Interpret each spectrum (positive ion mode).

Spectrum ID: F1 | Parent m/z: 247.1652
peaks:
124.0876; 100 "C6H10N3+"
125.0901; 12
149.8277; 3
150.8849; 5
189.1091; 21
205.9789; 7
206.1279; 12
219.1732; 5
247.1668; 38 "precursor"
END
Ion formula probably C12H19N6+. This scan alone may not settle the call. Confidence 0.85. Retention time: 8.3 min.

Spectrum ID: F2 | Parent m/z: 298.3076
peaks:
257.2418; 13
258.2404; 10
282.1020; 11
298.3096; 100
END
Ion formula probably C19H40NO+. Retention time: 8.3 min.

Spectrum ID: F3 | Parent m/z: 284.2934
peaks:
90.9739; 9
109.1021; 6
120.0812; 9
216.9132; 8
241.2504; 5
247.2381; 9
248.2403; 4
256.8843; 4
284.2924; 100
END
Ion formula probably C18H38NO+. Retention time: 8.3 min.

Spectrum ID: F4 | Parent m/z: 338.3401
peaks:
95.0845; 7 "C7H11+"
109.0995; 8 "C8H13+"
111.0789; 4 "C7H11O+"
111.1149; 4 "C8H15+"
121.1008; 4 "C9H13+"
123.1170; 4 "C9H15+"
128.1001; 3
149.1279; 5
177.1619; 3 "C13H21+"
237.2192; 4 "C16H29O+"
303.2940; 4
321.3139; 22 "C22H41O+ (NH3 lost)"
322.3104; 5 "C21H40NO+ (CH4 lost)"
338.3382; 100 "precursor"
END
Ion formula probably C22H44NO+. Confidence 0.85. Retention time: 8.4 min.
Possible structures for C22H43NO [M+H]+ (probability): 1-aminodocos-13-en-5-one, CCCCCCCCC=CCCCCCCCC(=O)CCCCN: 15% | not listed: 85%

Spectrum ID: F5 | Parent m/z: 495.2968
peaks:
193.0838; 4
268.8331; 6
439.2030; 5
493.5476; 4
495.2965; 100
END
Ion formula C29H45NaO3P+; adduct and structure open. This ion alone may not settle the call. Retention time: 8.4 min.

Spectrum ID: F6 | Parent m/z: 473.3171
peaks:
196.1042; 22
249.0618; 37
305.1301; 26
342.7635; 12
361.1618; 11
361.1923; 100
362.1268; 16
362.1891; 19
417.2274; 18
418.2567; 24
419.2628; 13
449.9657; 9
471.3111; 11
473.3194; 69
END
Ion formula C29H46O3P+; adduct and structure open. This scan alone may not settle the call. Retention time: 8.4 min.

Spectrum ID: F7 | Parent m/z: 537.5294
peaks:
254.2345; 6
254.2578; 9
281.2777; 6
281.3029; 8
282.1271; 6
282.2359; 9
282.2768; 100 "C18H36NO+"
283.2774; 20
299.3021; 20 "C18H39N2O+"
300.3228; 6 "C19H42NO+"
495.3047; 18
496.2972; 14
497.2992; 8
537.5312; 24 "precursor"
END
[M+H]+ of C34H68N2O2; a weak lead is N-[2-(hexadecanoylamino)ethyl]hexadecanamide, CCCCCCCCCCCCCCCC(=O)NCCNC(=O)CCCCCCCCCCCCCCC or something close to it. Likely class: Fatty Acyls. This scan alone may not settle the call. Confidence 0.63. Retention time: 8.4 min.
Possible structures for C34H68N2O2 [M+H]+ (probability): N-[2-(hexadecanoylamino)ethyl]hexadecanamide, CCCCCCCCCCCCCCCC(=O)NCCNC(=O)CCCCCCCCCCCCCCC: 63% | not listed: 37%

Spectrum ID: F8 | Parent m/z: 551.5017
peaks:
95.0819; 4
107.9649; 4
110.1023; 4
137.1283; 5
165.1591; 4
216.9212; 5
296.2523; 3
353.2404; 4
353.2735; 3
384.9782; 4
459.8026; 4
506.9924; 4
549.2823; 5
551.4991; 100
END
Ion formula probably C35H67O4+. This scan alone may not settle the call. Retention time: 8.5 min.

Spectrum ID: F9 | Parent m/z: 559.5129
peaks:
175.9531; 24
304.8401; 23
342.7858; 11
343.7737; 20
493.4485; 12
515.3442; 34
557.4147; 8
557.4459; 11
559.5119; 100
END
Ion formula C34H68N2NaO2+; adduct and structure open. This ion alone may not settle the call. Retention time: 8.6 min.

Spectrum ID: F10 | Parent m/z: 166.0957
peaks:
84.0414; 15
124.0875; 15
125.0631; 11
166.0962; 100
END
Ion formula C8H12N3O+; adduct and structure open. This scan alone may not settle the call. Retention time: 8.7 min.

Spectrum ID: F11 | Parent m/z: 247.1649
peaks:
80.9352; 9
107.9529; 18
124.0869; 100 "C6H10N3+"
153.0821; 9
190.1095; 17 "C9H12N5+ (C3H7N lost)"
206.1383; 14 "C10H16N5+ (C2H3N lost)"
247.1672; 81 "precursor"
END
Ion formula C12H19N6+; adduct and structure open. This scan alone may not settle the call. Confidence 0.93. Retention time: 8.8 min.

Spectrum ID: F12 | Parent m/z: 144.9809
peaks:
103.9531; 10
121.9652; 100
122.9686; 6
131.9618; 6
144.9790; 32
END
Reads as inorganic or metal-containing ion. Confidence 0.80. Retention time: 8.8 min.

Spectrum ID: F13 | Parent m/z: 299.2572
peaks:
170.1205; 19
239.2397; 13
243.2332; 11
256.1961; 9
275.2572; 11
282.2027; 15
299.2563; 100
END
Ion formula probably C18H35O3+. This scan alone may not settle the call. Retention time: 8.8 min.

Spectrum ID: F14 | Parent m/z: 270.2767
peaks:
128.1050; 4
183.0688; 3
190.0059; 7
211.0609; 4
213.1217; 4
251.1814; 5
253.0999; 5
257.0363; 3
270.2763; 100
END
Ion formula probably C17H36NO+. Possibly formed in the source. Retention time: 8.8 min.

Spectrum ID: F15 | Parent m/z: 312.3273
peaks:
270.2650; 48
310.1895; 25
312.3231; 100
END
Ion formula C20H42NO+; adduct and structure open. This scan alone may not settle the call. Retention time: 8.9 min.

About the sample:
Organism or sample type: Staphylococcus aureus
Mass spectrometer: maXis
Material: bacterial isolate extract
Extract: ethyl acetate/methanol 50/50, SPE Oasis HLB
Clinical group: atopic dermatitis
Project: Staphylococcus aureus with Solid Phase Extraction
